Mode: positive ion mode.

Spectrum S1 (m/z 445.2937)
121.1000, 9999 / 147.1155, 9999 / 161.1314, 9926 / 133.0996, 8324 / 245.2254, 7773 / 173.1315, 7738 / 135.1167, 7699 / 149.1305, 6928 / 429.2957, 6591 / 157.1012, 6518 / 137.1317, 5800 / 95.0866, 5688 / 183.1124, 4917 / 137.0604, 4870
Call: Composition C27H41O5+; not identified further. RT = 307 s

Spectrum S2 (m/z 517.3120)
515.2949, 9999 / 499.3031, 9326 (C28H44NaO6+ (loss of H2O)) / 203.1092, 8715 / 203.1428, 8509 (C14H19O+) / 175.1482, 8316 (C13H19+) / 199.1072, 7720 / 217.1172, 7081 / 133.1001, 6696 / 187.1105, 6634 / 135.0793, 6326 (C9H11O+) / 145.0983, 6072 / 201.1266, 5942 (C14H17O+) / 175.1109, 5865 (C12H15O+) / 147.0804, 5797 (C10H11O+)
Call: Best ion formula, uncertain: C28H46NaO7+. RT = 290 s

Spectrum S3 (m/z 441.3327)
159.1160, 9999 (C12H15+) / 157.1013, 7480 (C12H13+) / 155.1430, 7314 (C10H19O+) / 187.1472, 5966 (C14H19+) / 133.1000, 5468 / 119.0857, 4914 (C9H11+) / 131.0852, 4897 (C10H11+) / 185.1319, 4877 (C14H17+) / 187.1095, 4877 (C11H16NaO+) / 145.1012, 4755 / 109.1014, 4606 (C8H13+) / 147.1183, 4514 / 201.1628, 4316 (C15H21+) / 227.1081, 4289
Call: Best ion formula, uncertain: C27H46NaO3+. RT = 285 s.
Chance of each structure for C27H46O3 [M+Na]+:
  0.11 7alpha,25-dihydroxycholesterol, CC(CCCC(C)(C)O)C1CCC2C3C(O)C=C4CC(O)CCC4(C)C3CCC12C
  0.04 7alpha,12alpha-dihydroxy-5beta-cholestan-3-one, CC(C)CCCC(C)C1CCC2C3C(O)CC4CC(=O)CCC4(C)C3CC(O)C12C
  0.85 none of these

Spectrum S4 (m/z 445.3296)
131.0854, 9999 (C10H11+) / 187.1487, 7319 (C14H19+) / 133.1008, 5673 / 177.0921, 4655 / 159.1175, 4209 (C12H15+) / 189.1624, 3938 / 145.1013, 3879 / 121.1009, 3718 / 109.1023, 3686 / 147.1163, 3596 (C11H15+) / 173.1350, 3589 / 135.1145, 3235 / 107.0848, 3130 (C8H11+) / 163.1490, 2815
Call: Tentatively CCC=CCC=CCC=CCC=CCC=CCCCC(=O)OC(CCCCC)CC(=O)O or a related isomer (C28H44O4, [M+H]+). RT = 293 s.
Chance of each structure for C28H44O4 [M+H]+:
  0.13 CCC=CCC=CCC=CCC=CCC=CCCCC(=O)OC(CCCCC)CC(=O)O
  0.13 CCC=CCC=CCC=CCC=CCC=CCCCCCC(=O)OC(CCC)CC(=O)O
  0.74 none of these

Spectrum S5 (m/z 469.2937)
119.0843, 9999 / 107.0864, 8310 (C8H11+) / 121.1010, 7675 / 189.1629, 7299 (C14H21+) / 203.1427, 7270 (C14H19O+) / 133.1028, 7084 / 175.1116, 6342 (C12H15O+) / 199.1103, 6303 / 173.1336, 6269 / 213.1285, 5947 / 149.0963, 5825 (C10H13O+) / 185.1324, 5781 (C14H17+) / 145.1008, 5737 / 159.1165, 5551 (C12H15+)
Call: Best ion formula, uncertain: C29H41O5+. RT = 286 s

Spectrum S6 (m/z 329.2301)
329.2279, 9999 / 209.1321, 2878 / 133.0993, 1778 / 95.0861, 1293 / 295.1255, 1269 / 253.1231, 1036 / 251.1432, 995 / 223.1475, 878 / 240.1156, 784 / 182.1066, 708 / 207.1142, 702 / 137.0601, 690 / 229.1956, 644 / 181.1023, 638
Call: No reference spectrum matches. Formula: undetermined. By mass alone: 95.0861 C7H11+. RT = 307 s

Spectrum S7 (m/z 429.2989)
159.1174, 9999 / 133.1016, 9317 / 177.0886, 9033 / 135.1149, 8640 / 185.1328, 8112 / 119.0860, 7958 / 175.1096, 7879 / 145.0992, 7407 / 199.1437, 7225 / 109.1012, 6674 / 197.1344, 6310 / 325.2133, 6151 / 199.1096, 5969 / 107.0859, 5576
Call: Composition C27H41O4+; not identified further. RT = 311 s

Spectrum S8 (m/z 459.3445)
137.1328, 9999 (C10H17+) / 147.1180, 2325 / 95.0860, 2272 (C7H11+) / 107.0874, 1996 / 109.1020, 1935 (C8H13+) / 161.1310, 1924 / 185.1320, 1811 (C14H17+) / 138.1377, 1809 / 149.1325, 1802 (C11H17+) / 173.1323, 1704 (C13H17+) / 187.1464, 1636 / 145.0986, 1597 / 339.2314, 1521 / 155.1421, 1477 (C10H19O+)
Call: Best ion formula, uncertain: C29H47O4+. RT = 282 s

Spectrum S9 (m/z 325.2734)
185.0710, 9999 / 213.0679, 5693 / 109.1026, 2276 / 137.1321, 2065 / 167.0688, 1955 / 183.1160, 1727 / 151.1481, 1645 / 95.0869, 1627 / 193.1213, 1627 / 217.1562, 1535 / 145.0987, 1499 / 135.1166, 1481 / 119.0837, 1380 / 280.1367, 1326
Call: Best ion formula, uncertain: C20H37O3+. This scan alone may not settle the call. Much of the strong signal is not assigned to this ion. RT = 274 s

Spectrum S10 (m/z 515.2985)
515.3006, 9999 (C30H43O7+ (precursor)) / 497.2873, 4492 (C30H41O6+ (loss of H2O)) / 159.1189, 3823 / 173.1324, 3574 (C13H17+) / 187.1478, 3501 (C14H19+) / 513.2468, 3462 / 149.0965, 3335 (C10H13O+) / 145.1004, 3249 / 173.0934, 3195 / 201.1261, 3083 / 513.2790, 2993 / 205.1221, 2959 (C13H17O2+) / 231.1386, 2959 (C15H19O2+) / 203.1418, 2946 (C14H19O+)
Call: Best ion formula, uncertain: C30H43O7+. RT = 278 s

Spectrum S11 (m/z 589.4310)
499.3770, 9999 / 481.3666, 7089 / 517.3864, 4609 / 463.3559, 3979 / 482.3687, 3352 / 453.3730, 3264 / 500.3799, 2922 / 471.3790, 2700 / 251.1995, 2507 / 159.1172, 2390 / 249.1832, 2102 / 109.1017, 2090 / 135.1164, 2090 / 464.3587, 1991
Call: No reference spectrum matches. Formula: undetermined. By mass alone: 159.1172 C12H15+, 109.1017 C8H13+. RT = 311 s

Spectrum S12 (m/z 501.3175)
161.1314, 9999 (C12H17+) / 485.3224, 9315 / 119.0856, 8998 (C9H11+) / 147.1160, 8222 (C11H15+) / 121.1005, 7929 / 109.1013, 7646 (C8H13+) / 107.0869, 7226 / 173.1332, 7162 (C13H17+) / 501.3189, 7021 / 175.1098, 7001 (C10H16NaO+) / 135.1163, 6825 / 175.1469, 6191 / 215.1430, 5942 (C15H19O+) / 133.1009, 5859
Call: Best ion formula, uncertain: C28H46NaO6+. RT = 298 s

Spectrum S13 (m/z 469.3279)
305.2130, 9999 / 133.1037, 7055 / 187.1458, 5688 / 135.1144, 5605 / 171.1162, 4729 (C13H15+) / 187.1110, 4450 (C13H15O+) / 203.1432, 3855 (C14H19O+) / 183.1151, 3669 / 175.1123, 3537 (C12H15O+) / 149.1320, 3388 (C11H17+) / 109.1008, 3371 (C8H13+) / 147.1175, 3342 (C11H15+) / 215.1439, 3325 (C15H19O+) / 149.0972, 3296
Call: Best ion formula, uncertain: C28H46NaO4+. Likely class: Steroids and steroid derivatives. RT = 300 s

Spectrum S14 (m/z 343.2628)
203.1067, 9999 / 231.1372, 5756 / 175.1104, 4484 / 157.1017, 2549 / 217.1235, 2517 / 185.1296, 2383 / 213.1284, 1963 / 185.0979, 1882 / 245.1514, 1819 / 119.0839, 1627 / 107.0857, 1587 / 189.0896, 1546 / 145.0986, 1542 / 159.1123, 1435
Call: Best ion formula, uncertain: C23H35O2+. RT = 271 s

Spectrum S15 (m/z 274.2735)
274.2732, 9999 (C16H36NO2+ (precursor)) / 256.2640, 2298 (C16H34NO+ (loss of H2O)) / 106.0861, 523 (C4H12NO2+) / 230.2468, 462 (C14H32NO+ (loss of C2H4O)) / 212.2383, 231 / 257.2678, 202 / 102.0909, 191 (C5H12NO+) / 183.1195, 139 / 147.1116, 121 / 105.0738, 104 / 147.0811, 98 / 163.1163, 98 / 171.1254, 96 / 110.0766, 94
Call: C16H36NO2+; most likely C16H35NO2 as [M+H]+. No structure assigned. RT = 295 s.
Chance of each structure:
  0.10 Palmitic acid, CCCCCCCCCCCCCCCC(=O)O as [M+NH4]+
  0.05 Lauryldiethanolamine, CCCCCCCCCCCCN(CCO)CCO as [M+H]+
  0.85 none of these

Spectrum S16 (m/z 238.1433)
178.1221, 9999 (C11H16NO+ (loss of C2H4O2)) / 136.1118, 2131 (C9H14N+) / 179.1256, 1437 / 148.0759, 1138 (C9H10NO+ (loss of C4H10O2)) / 238.1442, 1045 (C13H20NO3+ (precursor)) / 109.0653, 839 (C7H9O+) / 119.0856, 413 (C9H11+)
Call: C13H20NO3+; most likely C13H19NO3 as [M+H]+. No structure assigned. RT = 280 s

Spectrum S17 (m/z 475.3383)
413.3037, 9999 (C27H41O3+ (loss of C2H6O2)) / 173.1322, 8702 (C13H17+) / 175.1486, 8275 (C13H19+) / 473.3218, 7777 / 201.1263, 7717 (C14H17O+) / 457.2947, 7711 / 133.1000, 7315 / 145.1012, 6828 / 189.1273, 6180 (C13H17O+) / 205.1579, 6020 (C14H21O+) / 187.1483, 5969 (C14H19+) / 109.1012, 5780 (C8H13+) / 161.0970, 5678 / 107.0856, 5642 (C8H11+)
Call: Best ion formula, uncertain: C29H47O5+. This scan alone may not settle the call. RT = 277 s

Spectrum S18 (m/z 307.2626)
109.1019, 9999 (C8H13+) / 95.0846, 8432 (C7H11+) / 247.2413, 5039 (C18H31+ (loss of C2H4O2)) / 123.1187, 3881 / 133.1014, 3213 / 121.1012, 2700 / 137.1319, 2529 (C10H17+) / 107.0852, 2228 (C8H11+) / 147.1167, 2145 (C11H15+) / 151.1471, 2047 (C11H19+) / 135.1173, 1850 / 119.0864, 1715 (C9H11+) / 165.1629, 1617 (C12H21+) / 163.1474, 1377 (C12H19+)
Call: C20H35O2+; most likely C20H34O2 as [M+H]+. No structure assigned. RT = 273 s.
Chance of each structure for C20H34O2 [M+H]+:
  0.11 [(9Z,12Z,15Z)-octadeca-9,12,15-trienyl] acetate, CCC=CCC=CCC=CCCCCCCCCOC(C)=O
  0.89 none of these

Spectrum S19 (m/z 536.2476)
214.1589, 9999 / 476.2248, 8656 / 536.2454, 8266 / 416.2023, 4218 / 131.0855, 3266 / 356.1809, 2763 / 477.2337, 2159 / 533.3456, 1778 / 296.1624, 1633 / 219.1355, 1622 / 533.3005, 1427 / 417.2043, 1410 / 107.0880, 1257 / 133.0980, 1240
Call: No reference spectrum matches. Formula: undetermined. By mass alone: 131.0855 C10H11+. RT = 315 s

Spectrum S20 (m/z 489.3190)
487.3418, 9999 / 133.1007, 7328 / 173.1324, 6440 (C13H17+) / 175.1490, 6210 (C13H19+) / 107.0862, 6030 (C8H11+) / 121.1004, 5849 / 185.1312, 5595 / 469.3314, 5410 / 161.1318, 5312 (C12H17+) / 171.1156, 5244 / 135.1159, 5165 / 189.1614, 5068 / 147.1168, 4936 (C11H15+) / 199.1473, 4887 (C15H19+)
Call: Composition C29H45O6+; not identified further. This scan alone may not settle the call. RT = 294 s

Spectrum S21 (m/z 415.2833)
109.1001, 9999 (C8H13+) / 147.1176, 9457 (C11H15+) / 185.1328, 8847 (C14H17+) / 133.1021, 7782 / 135.1186, 7782 / 183.1153, 7553 / 173.1345, 6161 / 189.1634, 6035 (C14H21+) / 121.1023, 5971 / 107.0857, 5756 (C8H11+) / 161.1318, 5400 (C12H17+) / 187.1480, 5356 (C14H19+) / 203.1436, 5356 (C14H19O+) / 95.0865, 5263
Call: Best ion formula, uncertain: C26H39O4+. RT = 308 s

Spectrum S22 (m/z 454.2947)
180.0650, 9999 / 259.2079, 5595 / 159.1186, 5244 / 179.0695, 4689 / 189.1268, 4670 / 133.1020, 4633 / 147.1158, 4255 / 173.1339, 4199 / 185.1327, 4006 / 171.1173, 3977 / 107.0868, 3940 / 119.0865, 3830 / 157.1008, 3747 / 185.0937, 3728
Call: Best ion formula, uncertain: C28H40NO4+. RT = 314 s

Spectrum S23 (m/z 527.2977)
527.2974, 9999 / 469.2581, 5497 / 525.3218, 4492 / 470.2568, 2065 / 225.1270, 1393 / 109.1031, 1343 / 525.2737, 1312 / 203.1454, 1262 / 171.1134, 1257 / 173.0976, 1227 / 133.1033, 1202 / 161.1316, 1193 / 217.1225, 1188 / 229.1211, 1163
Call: Best ion formula, uncertain: C29H44NaO7+. This scan alone may not settle the call. RT = 307 s

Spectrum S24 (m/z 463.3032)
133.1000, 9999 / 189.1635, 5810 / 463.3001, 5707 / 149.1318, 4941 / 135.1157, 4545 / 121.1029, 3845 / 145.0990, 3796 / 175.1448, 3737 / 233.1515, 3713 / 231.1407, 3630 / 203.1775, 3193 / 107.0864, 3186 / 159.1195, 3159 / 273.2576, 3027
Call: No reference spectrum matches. Formula: undetermined. By mass alone: 149.1318 C11H17+. RT = 306 s

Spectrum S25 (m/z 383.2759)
321.2770, 9999 (C19H38NaO2+ (loss of CH2O3)) / 322.2794, 3916 / 383.2763, 3847 (C20H40NaO5+ (precursor)) / 365.3138, 2414 / 185.1329, 2286 (C14H17+) / 177.0912, 2252 / 135.0788, 2218 (C7H12NaO+) / 133.0993, 2082 / 243.1392, 1775 / 147.1146, 1758 / 119.0853, 1655 (C9H11+) / 365.2689, 1638 / 173.1328, 1518 (C13H17+) / 381.2642, 1518
Call: Best ion formula, uncertain: C20H40NaO5+. This ion alone may not settle the call. RT = 274 s

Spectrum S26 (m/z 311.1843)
209.1168, 9999 (C12H17O3+) / 153.0543, 2036 (C8H9O3+) / 181.1198, 1501 / 237.1090, 1116 / 105.0726, 902 / 145.1026, 854 / 199.1482, 742 (C15H19+) / 149.0935, 695 / 195.1199, 695 / 147.1139, 665 / 191.1072, 653 (C12H15O2+) / 125.0629, 576 / 210.1193, 576 / 238.1140, 576
Call: Best ion formula, uncertain: C17H27O5+. RT = 305 s

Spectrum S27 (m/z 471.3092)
147.1169, 9999 (C11H15+) / 133.1018, 7280 / 183.1167, 7074 (C14H15+) / 161.0957, 6503 (C11H13O+) / 119.0848, 6342 (C9H11+) / 189.1642, 6279 (C14H21+) / 331.1545, 6157 (C19H23O5+) / 187.1471, 5942 (C14H19+) / 145.0999, 5903 / 227.1421, 5605 (C16H19O+) / 149.1326, 5463 (C11H17+) / 177.0879, 5371 / 161.1333, 5302 (C12H17+) / 191.1042, 5209
Call: Best ion formula, uncertain: C29H43O5+. RT = 289 s

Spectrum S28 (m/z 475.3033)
473.2480, 9999 / 147.1163, 8276 (C11H15+) / 177.1264, 7411 (C12H17O+) / 133.1011, 6972 / 109.1010, 6694 (C8H13+) / 161.1320, 6655 (C12H17+) / 277.2163, 6576 (C18H29O2+) / 159.1178, 6435 / 185.1323, 6288 (C14H17+) / 121.1019, 5942 / 191.1047, 5908 / 161.0974, 5610 / 187.1499, 5522 / 173.1297, 5444
Call: Best ion formula, uncertain: C28H43O6+. This scan alone may not settle the call. RT = 285 s.
Chance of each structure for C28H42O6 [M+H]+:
  0.23 Ambruticin, CCC1OC(C(C)=CC(C)C=CC2C(C)C2C=CC2OC(CC(=O)O)CC(O)C2O)CC=C1C
  0.77 none of these

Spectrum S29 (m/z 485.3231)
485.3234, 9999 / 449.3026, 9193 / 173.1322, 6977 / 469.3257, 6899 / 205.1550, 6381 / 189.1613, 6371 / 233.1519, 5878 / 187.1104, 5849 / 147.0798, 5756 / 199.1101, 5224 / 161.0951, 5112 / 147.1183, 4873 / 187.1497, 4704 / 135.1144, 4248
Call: Composition C30H45O5+; not identified further. This scan alone may not settle the call. RT = 299 s

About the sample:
Organism or sample type: Atta texana
Mass spectrometer: maXis
Sample: method: C18 reversed phase LC, maXis Q-TOF, ESI positive; extract: dichloromethane-methanol (2:1); material: fungus garden; setting: fungus garden layer D
Study: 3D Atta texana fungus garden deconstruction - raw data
Tags: Atta texana, Fungus-growing Atta texana
